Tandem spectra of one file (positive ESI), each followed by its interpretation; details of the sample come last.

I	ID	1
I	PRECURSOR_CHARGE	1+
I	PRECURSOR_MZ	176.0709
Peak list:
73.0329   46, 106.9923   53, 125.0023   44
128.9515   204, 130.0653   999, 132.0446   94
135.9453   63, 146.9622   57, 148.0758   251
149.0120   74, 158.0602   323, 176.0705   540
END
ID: Likely formula C10H9NO2 ([M+H]+, ion C10H10NO2+). Estimated probability 0.80. RT 93 s.
Peaks:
- 176.0705 = C10H10NO2+ (precursor)
- 158.0602 = C10H8NO+ (loss of H2O)
- 148.0758 = C9H10NO+ (loss of CO)
- 132.0446 = C8H6NO+ (loss of C2H4O)
- 130.0653 = C9H8N+ (loss of CH2O2)
Ranked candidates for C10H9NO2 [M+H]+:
- 4,5-dihydro-1H-1-benzazepine-2,3-dione, O=C1CCc2ccccc2NC1=O, p=7%
- Indole-3-acetic acid, O=C(O)Cc1c[nH]c2ccccc12, p=3%
- something else, p=90%

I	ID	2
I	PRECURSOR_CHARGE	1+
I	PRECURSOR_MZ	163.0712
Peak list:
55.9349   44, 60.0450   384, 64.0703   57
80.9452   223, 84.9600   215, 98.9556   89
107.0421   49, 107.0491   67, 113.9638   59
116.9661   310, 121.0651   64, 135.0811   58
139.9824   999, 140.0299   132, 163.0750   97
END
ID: Likely formula C5H10N2O4 ([M+H]+, ion C5H11N2O4+). Some main peaks are unassigned, so the spectrum may be mixed. RT 148 s.

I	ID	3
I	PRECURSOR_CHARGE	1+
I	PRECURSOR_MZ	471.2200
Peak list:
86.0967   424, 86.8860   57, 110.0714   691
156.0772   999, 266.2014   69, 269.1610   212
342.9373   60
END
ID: Likely formula C19H30N6O8 ([M+H]+, ion C19H31N6O8+). Class: Polypeptides. Estimated probability 0.87. RT 218 s.
Peaks:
- 269.1610 = C12H21N4O3+
- 156.0772 = C6H10N3O2+
- 110.0714 = C5H8N3+
- 86.0967 = C5H12N+
Ranked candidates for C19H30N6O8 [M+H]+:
- CC(C)CC(NC(=O)C(CC(=O)O)NC(=O)C(N)CO)C(=O)NC(Cc1cnc[nH]1)C(=O)O (in silico), p=5%
- CCC(C)C(NC(=O)C(CC(=O)O)NC(=O)C(N)CO)C(=O)NC(Cc1cnc[nH]1)C(=O)O (in silico), p=5%
- something else, p=90%

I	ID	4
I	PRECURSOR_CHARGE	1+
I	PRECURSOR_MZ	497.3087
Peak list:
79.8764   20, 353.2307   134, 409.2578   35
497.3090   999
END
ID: Ion formula probably C25H46NaO8+. Estimated probability 0.68. RT 312 s.
Peaks:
- 497.3090 = C25H46NaO8+ (precursor)
- 353.2307 = C18H34NaO5+

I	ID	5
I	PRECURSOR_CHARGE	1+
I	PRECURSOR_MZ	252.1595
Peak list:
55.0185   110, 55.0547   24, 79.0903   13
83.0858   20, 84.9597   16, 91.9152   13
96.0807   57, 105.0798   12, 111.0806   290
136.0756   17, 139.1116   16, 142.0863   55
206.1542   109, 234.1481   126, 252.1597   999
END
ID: Likely formula C14H21NO3 ([M+H]+, ion C14H22NO3+). Estimated probability 0.82. RT 255 s.
Peaks:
- 252.1597 = C14H22NO3+ (precursor)
- 206.1542 = C13H20NO+ (loss of CH2O2)
- 142.0863 = C7H12NO2+
- 139.1116 = C9H15O+
- 136.0756 = C8H10NO+
- 111.0806 = C7H11O+
- 96.0807 = C6H10N+
- 83.0858 = C6H11+
- 55.0547 = C4H7+
- 55.0185 = C3H3O+

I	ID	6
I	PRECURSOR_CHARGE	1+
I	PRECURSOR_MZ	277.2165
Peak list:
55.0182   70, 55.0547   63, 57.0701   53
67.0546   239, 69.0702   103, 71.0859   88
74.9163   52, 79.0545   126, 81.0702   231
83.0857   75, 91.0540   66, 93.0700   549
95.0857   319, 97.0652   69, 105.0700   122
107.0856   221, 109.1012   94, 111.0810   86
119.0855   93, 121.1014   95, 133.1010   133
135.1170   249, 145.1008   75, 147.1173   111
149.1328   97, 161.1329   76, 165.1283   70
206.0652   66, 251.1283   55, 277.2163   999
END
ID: Probably FA 18:3;O, C18H30O3, as [M+H-H2O]+. Estimated probability 0.70. RT 250 s.
Peaks:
- 277.2163 = C18H29O2+ (precursor)
- 165.1283 = C11H17O+
- 161.1329 = C12H17+
- 149.1328 = C11H17+
- 147.1173 = C11H15+
- 145.1008 = C11H13+
- 135.1170 = C10H15+
- 133.1010 = C10H13+
- 121.1014 = C9H13+
- 119.0855 = C9H11+
- 111.0810 = C7H11O+
- 109.1012 = C8H13+
- 107.0856 = C8H11+
- 105.0700 = C8H9+
- 97.0652 = C6H9O+
- 95.0857 = C7H11+
- 93.0700 = C7H9+
- 91.0540 = C7H7+
- 83.0857 = C6H11+
- 81.0702 = C6H9+
- 79.0545 = C6H7+
- 71.0859 = C5H11+
- 69.0702 = C5H9+
- 67.0546 = C5H7+
- 57.0701 = C4H9+
- 55.0547 = C4H7+
- 55.0182 = C3H3O+

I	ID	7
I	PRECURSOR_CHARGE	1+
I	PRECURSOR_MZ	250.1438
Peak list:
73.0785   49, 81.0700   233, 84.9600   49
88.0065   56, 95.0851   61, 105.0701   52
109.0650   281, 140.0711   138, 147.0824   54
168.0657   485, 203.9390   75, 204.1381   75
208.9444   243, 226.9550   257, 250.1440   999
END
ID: The ion is C14H20NO3+. This scan alone may not settle the call. Estimated probability 0.97. RT 238 s.
Peaks:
- 250.1440 = C14H20NO3+ (precursor)
- 204.1381 = C13H18NO+ (loss of CH2O2)
- 168.0657 = C8H10NO3+ (loss of C6H10)
- 140.0711 = C7H10NO2+
- 109.0650 = C7H9O+
- 105.0701 = C8H9+
- 95.0851 = C7H11+
- 81.0700 = C6H9+

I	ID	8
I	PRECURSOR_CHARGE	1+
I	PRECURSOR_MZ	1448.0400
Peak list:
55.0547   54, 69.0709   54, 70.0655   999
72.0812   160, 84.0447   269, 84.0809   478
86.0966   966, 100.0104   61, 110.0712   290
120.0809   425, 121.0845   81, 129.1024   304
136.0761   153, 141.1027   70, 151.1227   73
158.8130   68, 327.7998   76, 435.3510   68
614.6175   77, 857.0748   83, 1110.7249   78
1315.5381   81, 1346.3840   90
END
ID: Fragments with one fitting formula: 151.1227 C9H15N2+, 141.1027 C7H13N2O+, 136.0761 C8H10NO+, 129.1024 C6H13N2O+, 120.0809 C8H10N+, 110.0712 C5H8N3+, 86.0966 C5H12N+, 84.0809 C5H10N+, 84.0447 C4H6NO+, 72.0812 C4H10N+, 70.0655 C4H8N+, 55.0547 C4H7+. Often a marker: 136.0761 (tyrosine immonium), 120.0809 (phenylalanine immonium), 110.0712 (histidine immonium); isomers are possible. RT 289 s.

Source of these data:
Organism: Mus musculus
Mass spectrometer: Q Exactive
Preparation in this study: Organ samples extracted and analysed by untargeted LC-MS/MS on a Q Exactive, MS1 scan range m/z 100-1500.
Sample: sex: female
Dataset: ABX 3D Mouse Plates 22-28
